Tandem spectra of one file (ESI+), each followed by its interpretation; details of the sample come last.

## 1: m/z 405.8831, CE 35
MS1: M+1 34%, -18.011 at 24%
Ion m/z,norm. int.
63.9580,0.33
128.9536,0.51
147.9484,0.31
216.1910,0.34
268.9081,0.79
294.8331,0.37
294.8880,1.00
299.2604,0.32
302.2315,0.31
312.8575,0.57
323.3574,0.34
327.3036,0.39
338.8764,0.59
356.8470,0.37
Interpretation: Likely inorganic or metal-containing ion. Confidence 0.65. RT 16.8 min.

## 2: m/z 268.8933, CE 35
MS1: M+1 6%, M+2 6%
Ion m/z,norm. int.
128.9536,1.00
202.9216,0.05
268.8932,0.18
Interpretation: Likely inorganic or metal-containing ion. Confidence 0.80. RT 16.8 min.

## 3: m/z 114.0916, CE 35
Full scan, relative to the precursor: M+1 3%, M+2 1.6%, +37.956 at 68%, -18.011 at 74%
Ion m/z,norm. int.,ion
58.0659,0.02,C3H8N+ (C3H4O lost)
59.0692,0.01,
68.0502,0.01,C4H6N+ (C2H6O lost)
69.0706,0.04,C5H9+ (CH3NO lost)
70.0659,0.09,C4H8N+ (C2H4O lost)
71.0692,0.13,
72.0815,0.05,C4H10N+ (C2H2O lost)
79.0549,0.07,C6H7+ (H2O + NH3 lost)
86.0606,0.01,C4H8NO+ (C2H4 lost)
86.0969,0.01,C5H12N+ (CO lost)
96.0813,0.07,C6H10N+ (H2O lost)
97.0653,0.02,C6H9O+ (NH3 lost)
97.0846,0.13,
114.0916,1.00,C6H12NO+ precursor
Interpretation: Likely formula C6H11NO ([M+H]+, ion C6H12NO+). Confidence 0.80. RT 16.9 min.
Chance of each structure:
- Caprolactam, OC1=NCCCCC1 as [M+H]+ (0.11)
- 3-iminohexan-2-one, CCCC(=N)C(C)=O as [M+H]+ (0.11)
- Aminocaproic acid, NCCCCCC(=O)O as [M+H-H2O]+ (0.09)
- Leucine, CC(C)CC(N)C(=O)O as [M+H-H2O]+ (0.03)
- not listed (0.66)

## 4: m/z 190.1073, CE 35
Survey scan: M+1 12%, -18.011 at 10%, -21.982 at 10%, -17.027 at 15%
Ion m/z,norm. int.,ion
98.0605,0.37,C5H8NO+ (C3H8O3 lost)
116.0709,1.00,C5H10NO2+ (C3H6O2 lost)
130.9329,0.08,
148.9433,0.09,
149.0234,0.10,
166.9542,0.05,
184.9267,0.06,
190.1073,0.42,C8H16NO4+ precursor
Interpretation: Best ion formula, uncertain: C8H16NO4+. The call may need more than this one scan. Confidence 0.84. RT 16.9 min.

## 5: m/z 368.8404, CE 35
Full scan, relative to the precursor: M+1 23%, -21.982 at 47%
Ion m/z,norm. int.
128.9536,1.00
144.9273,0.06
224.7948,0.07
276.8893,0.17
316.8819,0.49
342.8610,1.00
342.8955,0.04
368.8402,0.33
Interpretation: Likely inorganic or metal-containing ion. Confidence 0.80. RT 17.0 min.

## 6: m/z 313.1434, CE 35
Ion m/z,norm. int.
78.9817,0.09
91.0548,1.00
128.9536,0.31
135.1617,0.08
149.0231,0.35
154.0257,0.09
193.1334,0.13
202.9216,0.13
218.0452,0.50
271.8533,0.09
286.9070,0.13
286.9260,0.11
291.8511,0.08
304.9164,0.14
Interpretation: Tentatively Benzyl butyl phthalate, CCCCOC(=O)c1ccccc1C(=O)OCc1ccccc1 or a related isomer (C19H20O4, [M+H]+). RT 16.8 min.

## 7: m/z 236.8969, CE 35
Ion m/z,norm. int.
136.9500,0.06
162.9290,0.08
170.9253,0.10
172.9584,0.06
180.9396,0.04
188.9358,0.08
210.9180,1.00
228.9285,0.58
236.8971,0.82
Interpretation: Likely inorganic or metal-containing ion. Confidence 0.80. RT 16.9 min.

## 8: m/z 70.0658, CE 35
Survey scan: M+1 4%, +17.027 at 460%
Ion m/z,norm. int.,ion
51.0239,0.01,
53.0394,0.09,C4H5+ (NH3 lost)
68.0503,0.03,
70.0658,1.00,C4H8N+ precursor
Interpretation: Best ion formula, uncertain: C4H8N+. Confidence 0.63. RT 17.0 min.

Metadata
Instrument: Q Exactive
Method: HILIC positive mode DDA
Setting: Puget Sound seawater, 8 m depth, summer
Treatment: 13C7,15N-labelled homarine
Material: marine particulate matter on filter
Dose: 90 nM
Latitude and longitude as deposited: 48.15 N, 123.01 W
Time: 24 hours
Title: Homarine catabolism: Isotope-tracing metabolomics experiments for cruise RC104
